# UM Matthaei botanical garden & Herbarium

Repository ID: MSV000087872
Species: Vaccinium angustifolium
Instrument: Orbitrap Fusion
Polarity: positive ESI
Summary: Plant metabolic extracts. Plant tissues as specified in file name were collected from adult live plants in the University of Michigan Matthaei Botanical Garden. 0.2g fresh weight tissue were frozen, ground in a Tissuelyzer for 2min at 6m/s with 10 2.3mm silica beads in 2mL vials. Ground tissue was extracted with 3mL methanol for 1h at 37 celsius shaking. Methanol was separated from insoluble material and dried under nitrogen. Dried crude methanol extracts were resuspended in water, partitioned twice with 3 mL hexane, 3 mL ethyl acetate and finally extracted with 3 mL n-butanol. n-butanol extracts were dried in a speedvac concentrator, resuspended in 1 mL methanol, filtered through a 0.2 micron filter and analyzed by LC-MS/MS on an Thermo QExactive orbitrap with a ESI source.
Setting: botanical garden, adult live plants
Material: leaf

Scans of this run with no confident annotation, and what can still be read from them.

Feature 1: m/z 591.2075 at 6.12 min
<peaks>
135.0440 2127 = C8H7O2+
137.0599 350
139.0390 571 = C7H7O3+
163.0388 9999 = C9H7O3+
181.0495 1875 = C9H9O4+
195.1012 689 = C11H15O3+
237.1120 2593 = C13H17O4+
297.0767 1196 = C17H13O5+
399.1429 1102 = C22H23O7+
</peaks>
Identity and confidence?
Ion C29H35O13+, likely [M+H]+ of C29H34O13; structure open.

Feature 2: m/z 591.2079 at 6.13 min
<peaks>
135.0440 1885 = C8H7O2+
137.0596 305
139.0390 757 = C7H7O3+
163.0389 9999 = C9H7O3+
181.0498 1781 = C9H9O4+
195.1013 936 = C11H15O3+
237.1119 2512 = C13H17O4+
297.0762 1279 = C17H13O5+
399.1420 825
</peaks>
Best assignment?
Ion C29H35O13+, likely [M+H]+ of C29H34O13; structure open.

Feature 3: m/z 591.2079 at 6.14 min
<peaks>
93.1136 437
106.8853 379
135.0439 2235 = C8H7O2+
139.0395 618 = C7H7O3+
163.0390 9999 = C9H7O3+
181.0493 1629 = C9H9O4+
193.1825 399
195.1012 917 = C11H15O3+
197.0600 366
237.1117 3205 = C13H17O4+
283.0599 823 = C16H11O5+
297.0755 1165 = C17H13O5+
325.0679 436
348.8125 483
357.1364 467
399.1443 1340 = C22H23O7+
544.9873 452
</peaks>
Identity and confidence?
Ion C29H35O13+, likely [M+H]+ of C29H34O13; structure open.

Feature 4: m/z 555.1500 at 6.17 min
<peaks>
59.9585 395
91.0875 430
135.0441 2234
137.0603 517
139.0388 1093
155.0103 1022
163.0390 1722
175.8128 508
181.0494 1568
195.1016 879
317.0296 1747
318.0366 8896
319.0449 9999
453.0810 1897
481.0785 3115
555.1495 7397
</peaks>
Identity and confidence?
Formula candidates: C28H27O12+ (85% of fragment height). Top candidate: [M+H]+ of C28H26O12. Assuming C28H27O12+: fragments: 481.0785 C24H17O11+, 453.0810 C23H17O10+, 319.0449 C15H11O8+, 317.0296 C15H9O8+, 195.1016 C11H15O3+, 181.0494 C9H9O4+, 163.0390 C9H7O3+, 139.0388 C7H7O3+, 137.0603 C8H9O2+, 135.0441 C8H7O2+.

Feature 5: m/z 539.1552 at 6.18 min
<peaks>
57.0707 290
135.0440 1712 = C8H7O2+
137.0597 523 = C8H9O2+
139.0390 1910 = C7H7O3+
163.0389 1110 = C9H7O3+
181.0491 1180 = C9H9O4+
195.1014 507 = C11H15O3+
301.0345 1693 = C15H9O7+
302.0419 1481 = C15H10O7+•
303.0496 9433
327.0505 287
437.0875 982 = C23H17O9+
465.0807 410 = C22H18NaO10+
483.0906 465 = C22H20NaO11+
539.1548 9999 = precursor
</peaks>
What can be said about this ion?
Ion formula probably C26H28NaO11+. A better scan would help confirm this.

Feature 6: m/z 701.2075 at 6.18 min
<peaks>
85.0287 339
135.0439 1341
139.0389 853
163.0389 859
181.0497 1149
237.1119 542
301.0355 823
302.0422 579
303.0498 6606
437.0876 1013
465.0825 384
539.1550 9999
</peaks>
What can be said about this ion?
Neutral losses: C6H10O5 to 539.1550. Formula candidates: C34H37O16+ (95% of fragment height). Top candidate: [M+H]+ of C34H36O16. Assuming C34H37O16+: fragments: 539.1550 C28H27O11+, 437.0876 C23H17O9+, 303.0498 C15H11O7+, 301.0355 C15H9O7+, 237.1119 C13H17O4+, 181.0497 C9H9O4+, 163.0389 C9H7O3+, 139.0389 C7H7O3+, 135.0439 C8H7O2+.

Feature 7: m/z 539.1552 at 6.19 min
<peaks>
57.0707 264
135.0438 1680 = C8H7O2+
137.0601 367 = C8H9O2+
139.0389 1894 = C7H7O3+
163.0391 1060 = C9H7O3+
181.0497 1070 = C9H9O4+
301.0349 1676 = C15H9O7+
302.0410 1312 = C13H11NaO7+•
303.0495 8075
437.0860 1252
465.0819 429 = C22H18NaO10+
483.0918 406 = C22H20NaO11+
539.1549 9999 = precursor
</peaks>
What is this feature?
Ion formula probably C26H28NaO11+. A better scan would help confirm this.

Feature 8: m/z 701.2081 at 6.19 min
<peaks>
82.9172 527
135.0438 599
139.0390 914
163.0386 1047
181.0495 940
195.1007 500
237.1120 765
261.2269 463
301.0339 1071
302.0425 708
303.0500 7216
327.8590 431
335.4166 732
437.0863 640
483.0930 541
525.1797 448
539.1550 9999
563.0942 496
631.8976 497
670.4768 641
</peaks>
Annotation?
Neutral losses: C6H10O5 to 539.1550. Formula candidates: C34H37O16+ (71% of fragment height). Top candidate: [M+H]+ of C34H36O16. Assuming C34H37O16+: fragments: 539.1550 C28H27O11+, 483.0930 C24H19O11+, 437.0863 C23H17O9+, 303.0500 C15H11O7+, 301.0339 C15H9O7+, 237.1120 C13H17O4+, 181.0495 C9H9O4+, 163.0386 C9H7O3+, 139.0390 C7H7O3+, 135.0438 C8H7O2+.

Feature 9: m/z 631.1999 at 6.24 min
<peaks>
67.9689 328
85.0068 300
97.0648 342 = C6H9O+
153.8741 285
185.0422 1161 = C6H10NaO5+
313.1615 5307 = C14H26NaO6+
316.8203 379
341.0251 506
503.0808 1553 = C21H20NaO13+
554.4965 348
631.1988 9999 = precursor
</peaks>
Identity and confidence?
Ion formula probably C29H36NaO14+.

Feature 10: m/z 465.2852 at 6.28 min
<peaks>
85.0289 1766 = C4H5O2+
97.0288 407 = C5H5O2+
109.1014 783 = C8H13+
127.0391 558 = C6H7O3+
133.1013 644 = C10H13+
145.0495 553 = C6H9O4+
159.1167 893 = C12H15+
161.1325 462 = C12H17+
267.2105 1200 = C20H27+
269.2262 452 = C20H29+
285.2209 3401 = C20H29O+
303.0498 1898
303.2316 9999 = C20H31O2+
465.2899 303 = precursor
</peaks>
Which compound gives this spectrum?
Ion formula probably C26H41O7+.

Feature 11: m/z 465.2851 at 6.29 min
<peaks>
85.0289 2102 = C4H5O2+
97.0288 565 = C5H5O2+
109.1014 560 = C8H13+
127.0391 778 = C6H7O3+
133.1010 495 = C10H13+
145.0495 663 = C6H9O4+
159.1167 704 = C12H15+
161.1323 307
267.2107 895 = C20H27+
269.2263 378
285.2211 2483 = C20H29O+
303.0497 9999
303.2315 7514 = C20H31O2+
</peaks>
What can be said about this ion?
Ion formula probably C26H41O7+.

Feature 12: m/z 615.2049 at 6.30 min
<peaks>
81.9324 143
183.8294 152
185.0421 543 = C6H10NaO5+
304.2852 173
313.1618 3808 = C14H26NaO6+
324.0224 168
325.0324 968 = C15H10NaO7+
377.1666 154 = C13H29O12+
385.9051 159
448.6858 156
487.0841 1501 = C21H20NaO12+
541.1298 163 = C25H26NaO12+
610.3403 184
613.5826 156
615.2042 9999 = precursor
</peaks>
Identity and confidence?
Ion C29H36NaO13+, likely [M+Na]+ of C29H36O13; structure open.

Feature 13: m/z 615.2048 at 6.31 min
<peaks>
149.8477 149
185.0414 528
239.0878 164
273.0740 177 = C13H14NaO5+
313.1617 4067 = C14H26NaO6+
325.0311 610 = C15H10NaO7+
331.1074 166
335.7234 169
487.0853 1515 = C21H20NaO12+
615.2039 9999 = precursor
</peaks>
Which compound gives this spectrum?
Ion C29H36NaO13+, likely [M+Na]+ of C29H36O13; structure open.

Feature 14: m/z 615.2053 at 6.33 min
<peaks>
50.8951 481
82.9150 594
292.7007 628
313.1620 3359 = C14H26NaO6+
325.0291 998
487.0815 976
615.2024 9999 = precursor
</peaks>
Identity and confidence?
Ion C29H36NaO13+, likely [M+Na]+ of C29H36O13; structure open. A better scan would help confirm this.

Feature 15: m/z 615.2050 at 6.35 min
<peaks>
51.0698 124
82.8979 147
185.0418 530 = C6H10NaO5+
221.1057 163
239.8826 186
271.7754 149
313.1621 3693 = C14H26NaO6+
325.0313 878 = C15H10NaO7+
359.1487 251
485.5488 166
487.0840 1525 = C21H20NaO12+
615.2042 9999 = precursor
</peaks>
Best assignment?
Ion C29H36NaO13+, likely [M+Na]+ of C29H36O13; structure open.

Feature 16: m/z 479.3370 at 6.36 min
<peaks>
57.0197 384
69.8782 437
113.8793 459
186.2371 558
237.1128 677 = C13H17O4+
249.1121 573 = C14H17O4+
303.0499 621
362.7857 484
447.1496 492
461.3257 9999 = C28H45O5+
479.3395 1551 = precursor
</peaks>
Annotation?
Ion formula probably C28H47O6+. A better scan would help confirm this.
